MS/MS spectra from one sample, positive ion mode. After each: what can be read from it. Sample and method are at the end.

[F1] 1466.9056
(186.0763, 26.9) "C8H12NO4+",(204.0872, 27.8) "C8H14NO5+",(264.2695, 100.0) "C18H34N+",(633.5504, 19.7),(779.7029, 22.8),(1287.8157, 25.9)
Interpretation: Ion C73H132N3O26+, likely [M+H]+ of C73H131N3O26; structure open. Confidence 0.72. tR 15.0 min. CE 27.5.
Candidates for C73H131N3O26 [M+H]+, with the chance of each: 39% GM2 d18:1/24:1, CCCCCCCCC=CCCCCCCCCCCCCCC(=O)NC(COC1OC(CO)C(OC2OC(CO)C(OC3OC(CO)C(O)C(O)C3NC(C)=O)C(OC3(C(=O)O)CC(O)C(NC(C)=O)C(C(O)C(O)CO)O3)C2O)C(O)C1O)C(O)C=CCCCCCCCCCCCCC; 4% CCCCCCCCC=CCCCCCCCCCCCCCC(=O)NC(COC1OC(CO)C(OC2OC(CO)C(OC3OC(COC4(C(=O)O)CC(O)C(NC(C)=O)C(C(O)C(O)CO)O4)C(O)C(O)C3NC(C)=O)C(O)C2O)C(O)C1O)C(O)C=CCCCCCCCCCCCCC; 57% not listed

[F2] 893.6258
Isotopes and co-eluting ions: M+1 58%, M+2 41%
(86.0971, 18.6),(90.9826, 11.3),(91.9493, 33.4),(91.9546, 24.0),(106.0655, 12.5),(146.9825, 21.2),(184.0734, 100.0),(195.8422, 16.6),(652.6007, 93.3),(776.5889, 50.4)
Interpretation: By mass alone: 106.0655 C7H8N+, 86.0971 C5H12N+. tR 15.6 min. CE 27.5.

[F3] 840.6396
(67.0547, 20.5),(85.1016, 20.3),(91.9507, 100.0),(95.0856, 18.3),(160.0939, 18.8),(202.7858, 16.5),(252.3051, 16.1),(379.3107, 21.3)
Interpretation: By mass alone: 95.0856 C7H11+, 85.1016 C6H13+, 67.0547 C5H7+. The spectrum may be mixed. tR 19.1 min. CE 27.5.

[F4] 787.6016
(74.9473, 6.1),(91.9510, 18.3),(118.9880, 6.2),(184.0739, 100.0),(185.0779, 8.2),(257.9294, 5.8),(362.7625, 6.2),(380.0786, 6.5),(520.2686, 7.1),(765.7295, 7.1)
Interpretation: Ion formula probably C44H85NO8P+. The selected precursor is its M+1 isotope peak. Confidence 0.89. tR 19.5 min. CE 27.5.

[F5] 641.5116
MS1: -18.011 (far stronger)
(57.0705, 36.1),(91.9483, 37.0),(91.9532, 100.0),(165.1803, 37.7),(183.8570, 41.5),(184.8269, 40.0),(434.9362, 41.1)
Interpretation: Likely inorganic or metal-containing ion. Confidence 0.65. tR 19.5 min. CE 27.5.

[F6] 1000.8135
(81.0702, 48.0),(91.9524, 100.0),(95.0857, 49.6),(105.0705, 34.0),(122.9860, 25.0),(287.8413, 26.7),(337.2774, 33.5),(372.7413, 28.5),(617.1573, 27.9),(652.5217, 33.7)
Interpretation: By mass alone: 105.0705 C8H9+, 95.0857 C7H11+, 81.0702 C6H9+. tR 19.9 min. CE 27.5.

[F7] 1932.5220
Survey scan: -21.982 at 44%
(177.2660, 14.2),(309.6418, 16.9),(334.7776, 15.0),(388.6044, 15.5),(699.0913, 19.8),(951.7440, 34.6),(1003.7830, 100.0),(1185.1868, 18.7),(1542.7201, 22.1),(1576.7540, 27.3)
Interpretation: Ion formula probably C126H204NaO12+. Another ion of the same compound would help confirm this. Some main peaks are unassigned, so the spectrum may be mixed. tR 20.1 min. CE 27.5.

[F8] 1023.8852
(86.0967, 6.2) "C5H12N+",(91.0544, 7.6) "C7H7+",(91.9528, 24.6),(112.0081, 5.0),(117.0705, 4.9) "C9H9+",(184.0739, 100.0) "C5H15NO4P+",(258.9167, 6.0),(403.7594, 5.7),(566.1220, 5.5)
Interpretation: Ion formula probably C61H120N2O7P+. tR 20.3 min. CE 27.5.

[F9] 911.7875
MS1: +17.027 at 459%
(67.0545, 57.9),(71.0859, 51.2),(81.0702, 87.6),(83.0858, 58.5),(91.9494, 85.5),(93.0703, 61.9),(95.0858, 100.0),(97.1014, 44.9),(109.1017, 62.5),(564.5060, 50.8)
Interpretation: Composition C58H104NO6+; not identified further. Likely class: Glycerolipids. The selected precursor is its M+1 isotope peak. Confidence 0.98. tR 20.6 min. CE 27.5.

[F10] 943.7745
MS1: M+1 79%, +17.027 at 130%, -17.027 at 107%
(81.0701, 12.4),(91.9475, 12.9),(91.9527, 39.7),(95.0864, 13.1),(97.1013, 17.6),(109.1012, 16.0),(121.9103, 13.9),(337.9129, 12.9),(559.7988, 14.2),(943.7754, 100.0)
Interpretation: Composition C60H104NaO6+; not identified further. Another ion of the same compound would help confirm this. tR 21.0 min. CE 27.5.

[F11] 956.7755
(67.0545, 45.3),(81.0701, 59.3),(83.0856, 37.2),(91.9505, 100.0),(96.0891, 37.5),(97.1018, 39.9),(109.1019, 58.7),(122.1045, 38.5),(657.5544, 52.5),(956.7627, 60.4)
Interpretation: Composition C61H104NaO6+; not identified further. The selected precursor is its M+1 isotope peak. The spectrum may be mixed. tR 21.0 min. CE 27.5.

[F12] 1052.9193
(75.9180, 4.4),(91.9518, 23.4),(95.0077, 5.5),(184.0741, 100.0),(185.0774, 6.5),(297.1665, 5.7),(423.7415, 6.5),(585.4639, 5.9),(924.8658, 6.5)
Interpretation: Ion formula probably C63H124N2O7P+. tR 21.1 min. CE 27.5.

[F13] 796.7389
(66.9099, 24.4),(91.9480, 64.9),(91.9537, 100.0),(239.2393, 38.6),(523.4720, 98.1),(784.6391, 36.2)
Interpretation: Ion formula probably C49H98NO6+. Some main peaks are unassigned, so the spectrum may be mixed. tR 21.1 min. CE 27.5.

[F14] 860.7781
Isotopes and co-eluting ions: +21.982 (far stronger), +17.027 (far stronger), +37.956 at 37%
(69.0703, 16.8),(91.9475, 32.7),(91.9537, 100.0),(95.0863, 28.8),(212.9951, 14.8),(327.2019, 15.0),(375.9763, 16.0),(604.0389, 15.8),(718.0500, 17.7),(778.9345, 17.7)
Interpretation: Composition C55H103O6+; not identified further. The selected precursor is its M+1 isotope peak. tR 21.2 min. CE 27.5.

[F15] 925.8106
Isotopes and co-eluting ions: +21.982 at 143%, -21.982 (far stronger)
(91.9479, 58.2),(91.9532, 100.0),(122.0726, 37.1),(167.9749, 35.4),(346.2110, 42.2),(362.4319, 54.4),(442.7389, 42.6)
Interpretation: Ion formula probably C59H106NO6+. The selected precursor is its M+1 isotope peak. tR 21.3 min. CE 27.5.

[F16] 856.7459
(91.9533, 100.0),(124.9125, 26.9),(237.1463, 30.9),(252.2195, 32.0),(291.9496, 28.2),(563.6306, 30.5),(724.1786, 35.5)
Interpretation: Ion formula probably C55H99O6+. The selected precursor is its M+1 isotope peak. tR 21.4 min. CE 27.5.

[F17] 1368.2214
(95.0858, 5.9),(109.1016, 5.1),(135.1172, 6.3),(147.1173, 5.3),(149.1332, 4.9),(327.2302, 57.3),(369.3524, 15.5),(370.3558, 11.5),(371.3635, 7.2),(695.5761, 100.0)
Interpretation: By mass alone: 147.1173 C11H15+, 135.1172 C10H15+, 109.1016 C8H13+, 95.0858 C7H11+. The spectrum may be mixed. tR 21.4 min. CE 27.5.

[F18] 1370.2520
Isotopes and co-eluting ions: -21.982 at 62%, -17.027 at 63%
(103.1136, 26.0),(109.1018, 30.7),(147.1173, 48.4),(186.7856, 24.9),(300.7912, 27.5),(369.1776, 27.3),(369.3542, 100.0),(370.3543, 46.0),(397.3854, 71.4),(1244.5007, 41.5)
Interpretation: By mass alone: 147.1173 C11H15+, 109.1018 C8H13+. tR 21.8 min. CE 27.5.

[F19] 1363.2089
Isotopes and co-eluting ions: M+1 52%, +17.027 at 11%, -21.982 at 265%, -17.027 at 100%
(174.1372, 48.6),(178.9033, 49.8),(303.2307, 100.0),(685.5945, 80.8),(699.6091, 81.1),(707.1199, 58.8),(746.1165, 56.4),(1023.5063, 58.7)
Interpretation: Ion formula probably C94H156NO4+. Another ion of the same compound would help confirm this. Some main peaks are unassigned, so the spectrum may be mixed. tR 21.8 min. CE 27.5.

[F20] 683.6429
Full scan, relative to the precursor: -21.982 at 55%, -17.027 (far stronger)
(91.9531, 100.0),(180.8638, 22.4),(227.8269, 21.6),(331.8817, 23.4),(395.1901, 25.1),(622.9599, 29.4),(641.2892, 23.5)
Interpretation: Likely inorganic or metal-containing ion. Confidence 0.65. tR 21.9 min. CE 27.5.

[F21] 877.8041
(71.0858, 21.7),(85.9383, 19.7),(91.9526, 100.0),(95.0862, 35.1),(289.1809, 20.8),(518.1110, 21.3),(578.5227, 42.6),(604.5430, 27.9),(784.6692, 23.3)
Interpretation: Composition C55H106NO6+; not identified further. The selected precursor is its M+1 isotope peak. tR 21.9 min. CE 27.5.

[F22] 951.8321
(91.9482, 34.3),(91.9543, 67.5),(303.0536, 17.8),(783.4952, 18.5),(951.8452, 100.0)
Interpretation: Composition C60H112NaO6+; not identified further. Another ion of the same compound would help confirm this. Some main peaks are unassigned, so the spectrum may be mixed. tR 21.9 min. CE 27.5.

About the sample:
Source: Mus musculus
Mass spectrometer: Thermo Q Exactive Orbitrap
Sample metadata: medium: high-fat diet; treatment: dimethyl fumarate; material: blood plasma; sample source: Plasma; diet: HFD; chromatography: Reversed phase; Thermo Acclaim C30 (150 x 2.1mm,3um)
Title: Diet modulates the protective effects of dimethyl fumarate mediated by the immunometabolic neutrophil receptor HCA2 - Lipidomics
